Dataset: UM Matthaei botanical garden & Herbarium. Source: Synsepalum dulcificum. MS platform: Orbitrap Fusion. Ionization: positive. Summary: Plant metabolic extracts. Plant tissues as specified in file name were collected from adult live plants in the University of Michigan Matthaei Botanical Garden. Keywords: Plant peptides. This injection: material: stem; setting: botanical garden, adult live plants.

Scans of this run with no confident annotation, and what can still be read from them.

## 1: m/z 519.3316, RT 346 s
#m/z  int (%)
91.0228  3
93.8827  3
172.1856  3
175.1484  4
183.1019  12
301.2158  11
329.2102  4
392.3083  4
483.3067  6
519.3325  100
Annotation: [M+H]+ of C30H46O7; a weak lead is CC1(C)CCC2(C(=O)O)CCC3(C)C(=CCC4C5(C)CC(O)C(O)C(C)(C(=O)O)C5CCC43C)C2C1O or something close to it. This scan alone may not settle the call.
Annotated peaks: 519.3325 C30H47O7+ (precursor); 392.3083 C28H40O+•; 329.2102 C21H29O3+ loss of C9H18O4; 301.2158 C20H29O2+; 183.1019 C10H15O3+

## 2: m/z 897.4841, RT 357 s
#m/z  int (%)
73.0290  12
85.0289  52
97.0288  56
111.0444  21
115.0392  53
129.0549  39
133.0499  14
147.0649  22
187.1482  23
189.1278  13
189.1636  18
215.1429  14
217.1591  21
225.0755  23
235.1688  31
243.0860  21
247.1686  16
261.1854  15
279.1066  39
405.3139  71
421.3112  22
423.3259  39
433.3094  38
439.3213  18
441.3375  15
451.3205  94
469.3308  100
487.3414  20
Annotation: Ion C46H73O17+, likely [M+H]+ of C46H72O17; structure open.
Annotated peaks: 487.3414 C30H47O5+; 469.3308 C30H45O4+; 451.3205 C30H43O3+; 441.3375 C29H45O3+; 439.3213 C29H43O3+; 433.3094 C30H41O2+; 423.3259 C29H43O2+; 421.3112 C29H41O2+; 405.3139 C29H41O+; 279.1066 C11H19O8+; 261.1854 C17H25O2+; 247.1686 C16H23O2+; 243.0860 C11H15O6+; 235.1688 C15H23O2+; 225.0755 C11H13O5+; 217.1591 C15H21O+; 215.1429 C15H19O+; 189.1278 C13H17O+; 147.0649 C6H11O4+; 133.0499 C5H9O4+; 129.0549 C6H9O3+; 115.0392 C5H7O3+; 111.0444 C6H7O2+; 97.0288 C5H5O2+; 85.0289 C4H5O2+; 73.0290 C3H5O2+

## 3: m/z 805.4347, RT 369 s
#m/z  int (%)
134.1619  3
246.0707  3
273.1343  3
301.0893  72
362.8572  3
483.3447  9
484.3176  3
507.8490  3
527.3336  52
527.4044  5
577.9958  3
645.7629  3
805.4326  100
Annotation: Ion C41H66NaO14+, likely [M+Na]+ of C41H66O14; structure open.
Ranked candidates for C41H66O14 [M+Na]+: Madlongiside D, CC1OC(OC2C(OC(=O)C34CCC(C)(C)CC3C3=CCC5C6(C)CC(O)C(O)C(C)(CO)C6C(O)CC5(C)C3(C)CC4)OCC(O)C2O)C(O)C(O)C1O 0.35; something else 0.65
Annotated peaks: 805.4326 C41H66NaO14+ (precursor); 527.3336 C30H48NaO6+; 483.3447 C29H48NaO4+; 301.0893 C11H18NaO8+; 273.1343 C13H21O6+

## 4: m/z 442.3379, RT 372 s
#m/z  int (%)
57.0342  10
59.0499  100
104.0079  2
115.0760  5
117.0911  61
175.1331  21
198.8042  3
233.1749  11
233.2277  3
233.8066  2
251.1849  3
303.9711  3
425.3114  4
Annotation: Likely PPG (7), CC(O)COC(C)COC(C)COC(C)COC(C)COC(C)COC(C)CO (C21H44O8, [M+NH4]+). Likely class: Organooxygen compounds.
Ranked candidates for C21H44O8 [M+NH4]+: PPG (7), CC(O)COC(C)COC(C)COC(C)COC(C)COC(C)COC(C)CO 0.86; CC(O)COCC(C)OCC(C)OCC(C)OCC(C)OCC(C)OCC(C)O 0.03; something else 0.11
Annotated peaks: 425.3114 C21H45O8+ loss of NH3; 233.1749 C12H25O4+; 175.1331 C9H19O3+; 117.0911 C6H13O2+; 115.0760 C6H11O2+; 59.0499 C3H7O+; 57.0342 C3H5O+

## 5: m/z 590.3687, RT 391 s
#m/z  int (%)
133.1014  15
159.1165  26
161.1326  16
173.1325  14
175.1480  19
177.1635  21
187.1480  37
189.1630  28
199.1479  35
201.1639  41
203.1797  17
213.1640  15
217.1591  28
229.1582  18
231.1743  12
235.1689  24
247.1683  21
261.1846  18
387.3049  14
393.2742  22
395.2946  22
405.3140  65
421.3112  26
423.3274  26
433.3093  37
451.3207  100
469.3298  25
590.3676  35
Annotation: Ion formula probably C33H52NO8+.
Annotated peaks: 590.3676 C33H52NO8+ (precursor); 469.3298 C30H45O4+ loss of C3H7NO4; 451.3207 C30H43O3+ loss of C3H9NO5; 433.3093 C30H41O2+ loss of C3H11NO6; 423.3274 C29H43O2+ loss of C4H9NO6; 421.3112 C29H41O2+ loss of C4H11NO6; 405.3140 C29H41O+ loss of C4H11NO7; 395.2946 C27H39O2+ loss of C6H13NO6; 261.1846 C17H25O2+; 247.1683 C16H23O2+; 235.1689 C15H23O2+; 231.1743 C16H23O+; 229.1582 C16H21O+; 217.1591 C15H21O+; 213.1640 C16H21+; 203.1797 C15H23+; 199.1479 C15H19+; 161.1326 C12H17+; 159.1165 C12H15+; 133.1014 C10H13+

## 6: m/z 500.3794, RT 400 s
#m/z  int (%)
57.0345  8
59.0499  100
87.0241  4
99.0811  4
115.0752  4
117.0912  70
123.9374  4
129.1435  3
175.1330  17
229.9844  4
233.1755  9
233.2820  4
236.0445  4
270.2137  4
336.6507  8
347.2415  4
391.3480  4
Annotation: Likely PPG (8), CC(O)COC(C)COC(C)COC(C)COC(C)COC(C)COC(C)COC(C)CO (C24H50O9, [M+NH4]+). Likely class: Organooxygen compounds.
Ranked candidates for C24H50O9 [M+NH4]+: PPG (8), CC(O)COC(C)COC(C)COC(C)COC(C)COC(C)COC(C)COC(C)CO 0.71; CC(O)COC(C)COC(C)COC(C)COCC(C)OCC(C)OCC(C)OCC(C)O 0.06; something else 0.23
Annotated peaks: 233.1755 C12H25O4+; 175.1330 C9H19O3+; 117.0912 C6H13O2+; 115.0752 C6H11O2+; 59.0499 C3H7O+; 57.0345 C3H5O+

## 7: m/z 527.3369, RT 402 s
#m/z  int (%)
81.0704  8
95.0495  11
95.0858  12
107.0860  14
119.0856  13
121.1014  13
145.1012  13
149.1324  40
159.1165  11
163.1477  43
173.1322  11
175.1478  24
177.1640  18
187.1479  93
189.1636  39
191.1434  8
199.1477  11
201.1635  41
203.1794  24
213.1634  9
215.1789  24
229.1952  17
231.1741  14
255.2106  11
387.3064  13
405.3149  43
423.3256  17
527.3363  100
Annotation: Ion formula probably C32H47O6+.
Annotated peaks: 527.3363 C32H47O6+ (precursor); 423.3256 C29H43O2+ loss of C3H4O4; 405.3149 C29H41O+ loss of C3H6O5; 387.3064 C29H39+ loss of C3H8O6; 255.2106 C19H27+; 231.1741 C16H23O+; 229.1952 C17H25+; 215.1789 C16H23+; 213.1634 C16H21+; 203.1794 C15H23+; 199.1477 C15H19+; 191.1434 C13H19O+; 159.1165 C12H15+; 149.1324 C11H17+; 145.1012 C11H13+; 121.1014 C9H13+; 119.0856 C9H11+; 107.0860 C8H11+; 95.0858 C7H11+; 95.0495 C6H7O+; 81.0704 C6H9+

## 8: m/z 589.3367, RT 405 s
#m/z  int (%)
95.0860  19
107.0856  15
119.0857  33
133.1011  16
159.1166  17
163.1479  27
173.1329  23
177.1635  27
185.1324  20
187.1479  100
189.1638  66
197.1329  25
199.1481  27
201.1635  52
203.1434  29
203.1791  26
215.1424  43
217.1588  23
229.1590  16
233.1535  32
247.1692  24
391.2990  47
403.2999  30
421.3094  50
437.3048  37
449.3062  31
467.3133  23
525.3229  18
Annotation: Ion C33H49O9+, likely [M+H]+ of C33H48O9; structure open.
Annotated peaks: 525.3229 C32H45O6+ loss of CH2O2 + H2O; 449.3062 C30H41O3+ loss of C3H8O6; 437.3048 C29H41O3+ loss of C4H8O6; 421.3094 C29H41O2+ loss of C4H8O7; 403.2999 C29H39O+ loss of C4H10O8; 391.2990 C28H39O+ loss of C5H10O8; 247.1692 C16H23O2+; 233.1535 C15H21O2+; 229.1590 C16H21O+; 217.1588 C15H21O+; 215.1424 C15H19O+; 203.1791 C15H23+; 203.1434 C14H19O+; 199.1481 C15H19+; 197.1329 C15H17+; 185.1324 C14H17+; 159.1166 C12H15+; 133.1011 C10H13+; 119.0857 C9H11+; 107.0856 C8H11+; 95.0860 C7H11+

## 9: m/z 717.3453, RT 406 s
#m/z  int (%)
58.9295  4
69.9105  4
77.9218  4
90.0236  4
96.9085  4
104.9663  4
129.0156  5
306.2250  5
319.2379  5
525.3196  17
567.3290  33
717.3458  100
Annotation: Ion C36H54NaO13+, likely [M+Na]+ of C36H54O13; structure open. This ion alone may not settle the call.
Annotated peaks: 717.3458 C36H54NaO13+ (precursor); 567.3290 C32H48NaO7+ loss of C4H6O6; 129.0156 C3H6NaO4+

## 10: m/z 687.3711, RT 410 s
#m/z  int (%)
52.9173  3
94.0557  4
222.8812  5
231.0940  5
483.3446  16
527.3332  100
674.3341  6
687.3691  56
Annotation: Ion formula probably C36H56NaO11+.
Annotated peaks: 687.3691 C36H56NaO11+ (precursor); 527.3332 C30H48NaO6+ loss of C6H8O5; 483.3446 C29H48NaO4+

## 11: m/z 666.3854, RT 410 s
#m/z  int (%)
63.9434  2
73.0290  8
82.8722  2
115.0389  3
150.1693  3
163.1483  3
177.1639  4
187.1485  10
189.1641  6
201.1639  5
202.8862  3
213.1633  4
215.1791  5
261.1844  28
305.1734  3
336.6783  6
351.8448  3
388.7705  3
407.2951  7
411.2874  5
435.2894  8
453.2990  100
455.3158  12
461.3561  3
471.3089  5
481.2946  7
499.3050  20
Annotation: Ion C35H56NO11+, likely [M+NH4]+ of C35H52O11; structure open.
Annotated peaks: 499.3050 C30H43O6+ loss of C5H13NO5; 471.3089 C29H43O5+ loss of C6H13NO6; 455.3158 C29H43O4+; 453.2990 C29H41O4+; 407.2951 C28H39O2+; 261.1844 C17H25O2+; 215.1791 C16H23+; 73.0290 C3H5O2+

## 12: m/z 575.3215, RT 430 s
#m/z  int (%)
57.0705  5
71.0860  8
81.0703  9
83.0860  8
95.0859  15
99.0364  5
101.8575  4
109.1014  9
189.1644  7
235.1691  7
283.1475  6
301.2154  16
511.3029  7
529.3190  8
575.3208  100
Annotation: Ion formula probably C32H47O9+.
Annotated peaks: 575.3208 C32H47O9+ (precursor); 529.3190 C31H45O7+ loss of CH2O2; 301.2154 C20H29O2+; 283.1475 C22H19+; 235.1691 C15H23O2+; 109.1014 C8H13+; 95.0859 C7H11+; 83.0860 C6H11+; 81.0703 C6H9+; 71.0860 C5H11+; 57.0705 C4H9+

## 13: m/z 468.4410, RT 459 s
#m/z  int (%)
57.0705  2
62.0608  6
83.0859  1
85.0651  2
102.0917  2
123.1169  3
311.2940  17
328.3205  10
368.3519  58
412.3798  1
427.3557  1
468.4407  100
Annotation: Likely CCCCCCCCCCCCCCCCCC(=O)OCCN1C(C)(C)CC(O)CC1(C)C or a close isomer (C29H57NO3, [M+H]+). Likely class: Fatty Acyls.
Ranked candidates for C29H57NO3 [M+H]+: CCCCCCCCCCCCCCCCCC(=O)OCCN1C(C)(C)CC(O)CC1(C)C 0.71; something else 0.29
Annotated peaks: 468.4407 C29H58NO3+ (precursor); 368.3519 C23H46NO2+ loss of C6H12O; 328.3205 C20H42NO2+ loss of C9H16O; 311.2940 C20H39O2+ loss of C9H19NO; 123.1169 C9H15+; 102.0917 C5H12NO+; 62.0608 C2H8NO+

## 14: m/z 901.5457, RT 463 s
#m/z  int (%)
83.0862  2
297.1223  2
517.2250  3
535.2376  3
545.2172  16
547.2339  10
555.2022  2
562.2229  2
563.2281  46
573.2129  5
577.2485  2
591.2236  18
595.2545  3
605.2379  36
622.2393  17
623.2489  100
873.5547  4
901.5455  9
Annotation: Ion formula probably C55H73N4O7+.
Ranked candidates for C55H72N4O7 [M+H]+: C=CC1=C(C)C2=NC1=CC1=NC(=C(CC)C1=CO)C=c1[nH]c3c(c1C)C(=O)C(O)(C(=O)OC)C=3C1=NC(=C2)C(C)C1CCC(=O)OCC=C(C)CCCC(C)CCCC(C)CCCC(C)C 0.50; something else 0.50
Annotated peaks: 901.5455 C55H73N4O7+ (precursor); 623.2489 C35H35N4O7+; 605.2379 C35H33N4O6+; 591.2236 C34H31N4O6+; 573.2129 C34H29N4O5+; 563.2281 C33H31N4O5+; 547.2339 C33H31N4O4+; 545.2172 C33H29N4O4+

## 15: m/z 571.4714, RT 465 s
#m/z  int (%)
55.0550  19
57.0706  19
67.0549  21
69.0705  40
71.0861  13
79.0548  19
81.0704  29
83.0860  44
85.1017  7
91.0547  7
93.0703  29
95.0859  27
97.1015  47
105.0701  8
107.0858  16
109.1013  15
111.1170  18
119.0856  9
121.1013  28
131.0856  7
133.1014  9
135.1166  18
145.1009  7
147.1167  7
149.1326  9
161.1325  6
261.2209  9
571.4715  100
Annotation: Ion formula probably C37H63O4+.
Annotated peaks: 571.4715 C37H63O4+ (precursor); 261.2209 C18H29O+; 161.1325 C12H17+; 149.1326 C11H17+; 147.1167 C11H15+; 145.1009 C11H13+; 135.1166 C10H15+; 133.1014 C10H13+; 131.0856 C10H11+; 121.1013 C9H13+; 119.0856 C9H11+; 111.1170 C8H15+; 109.1013 C8H13+; 107.0858 C8H11+; 105.0701 C8H9+; 97.1015 C7H13+; 95.0859 C7H11+; 93.0703 C7H9+; 91.0547 C7H7+; 85.1017 C6H13+; 83.0860 C6H11+; 81.0704 C6H9+; 79.0548 C6H7+; 71.0861 C5H11+; 69.0705 C5H9+; 67.0549 C5H7+; 57.0706 C4H9+; 55.0550 C4H7+

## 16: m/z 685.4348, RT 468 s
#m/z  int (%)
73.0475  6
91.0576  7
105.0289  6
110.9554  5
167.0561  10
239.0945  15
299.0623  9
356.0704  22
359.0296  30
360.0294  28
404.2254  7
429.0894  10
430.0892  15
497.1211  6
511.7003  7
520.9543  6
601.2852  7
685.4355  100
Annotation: Ion formula C42H63NaO4P+; adduct and structure open. This ion alone may not settle the call.

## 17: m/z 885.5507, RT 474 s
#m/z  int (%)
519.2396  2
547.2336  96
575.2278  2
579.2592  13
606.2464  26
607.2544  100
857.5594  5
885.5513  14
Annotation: [M+H]+ of C55H72N4O6; a weak lead is Pheophytin-b, C=Cc1c(C)c2cc3nc(c4c5[nH]c(cc6nc(cc1[nH]2)C(C=O)=C6CC)c(C)c5C(=O)C4C(=O)OC)C(CCC(=O)OCC=C(C)CCCC(C)CCCC(C)CCCC(C)C)C3C or something close to it. Likely class: Tetrapyrroles and derivatives.
Ranked candidates for C55H72N4O6 [M+H]+: Pheophytin-b, C=Cc1c(C)c2cc3nc(c4c5[nH]c(cc6nc(cc1[nH]2)C(C=O)=C6CC)c(C)c5C(=O)C4C(=O)OC)C(CCC(=O)OCC=C(C)CCCC(C)CCCC(C)CCCC(C)C)C3C 0.67; something else 0.33
Annotated peaks: 885.5513 C55H73N4O6+ (precursor); 857.5594 C54H73N4O5+ loss of CO; 607.2544 C35H35N4O6+; 606.2464 C35H34N4O6+•; 579.2592 C34H35N4O5+; 547.2336 C33H31N4O4+

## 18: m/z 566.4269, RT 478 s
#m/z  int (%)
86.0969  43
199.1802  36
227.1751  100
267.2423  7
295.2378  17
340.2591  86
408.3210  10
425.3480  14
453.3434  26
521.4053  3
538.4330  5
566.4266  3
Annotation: [M+H]+ of C30H55N5O5; a weak lead is Viscumamide, CCC(C)C1NC(=O)C(CC(C)C)NC(=O)C(C(C)CC)NC(=O)C(CC(C)C)NC(=O)C(CC(C)C)NC1=O or something close to it. Likely class: Carboxylic acids and derivatives.
Ranked candidates for C30H55N5O5 [M+H]+: CC(C)CC1NC(=O)C(CC(C)C)NC(=O)C(CC(C)C)NC(=O)C(CC(C)C)NC(=O)C(CC(C)C)NC1=O 0.19; Viscumamide, CCC(C)C1NC(=O)C(CC(C)C)NC(=O)C(C(C)CC)NC(=O)C(CC(C)C)NC(=O)C(CC(C)C)NC1=O 0.13; Clavatustide C, CCC(C)C1NC(=O)C(CC(C)C)NC(=O)C(CC(C)C)NC(=O)C(CC(C)C)NC(=O)C(C(C)CC)NC1=O 0.07; Cyclo-(L-Ile-Leu-Leu-Leu-Leu), CCC(C)C1NC(=O)C(CC(C)C)NC(=O)C(CC(C)C)NC(=O)C(CC(C)C)NC(=O)C(CC(C)C)NC1=O 0.07; something else 0.54
Annotated peaks: 566.4266 C30H56N5O5+ (precursor); 538.4330 C29H56N5O4+ loss of CO; 453.3434 C24H45N4O4+ loss of C6H11NO; 425.3480 C23H45N4O3+ loss of C7H11NO2; 408.3210 C23H42N3O3+ loss of C7H14N2O2; 340.2591 C18H34N3O3+; 295.2378 C17H31N2O2+; 267.2423 C16H31N2O+; 227.1751 C12H23N2O2+; 199.1802 C11H23N2O+; 86.0969 C5H12N+

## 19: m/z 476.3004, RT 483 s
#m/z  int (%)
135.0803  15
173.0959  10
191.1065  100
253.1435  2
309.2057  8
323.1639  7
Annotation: Likely CCCCOCCOCC(O)COc1ccc(C(C)(C)c2ccc(OCC3CO3)cc2)cc1 (C27H38O6, [M+NH4]+). Likely class: Benzene and substituted derivatives.
Ranked candidates for C27H38O6 [M+NH4]+: CCCCOCCOCC(O)COc1ccc(C(C)(C)c2ccc(OCC3CO3)cc2)cc1 0.78; something else 0.22
Annotated peaks: 309.2057 C18H29O4+ (*C(C)(C)c1ccc(OCC(O)COCCOCCCC)cc1); 191.1065 C12H15O2+ (*C(C)(C)c1ccc(OCC2CO2)cc1); 173.0959 C12H13O+; 135.0803 C9H11O+
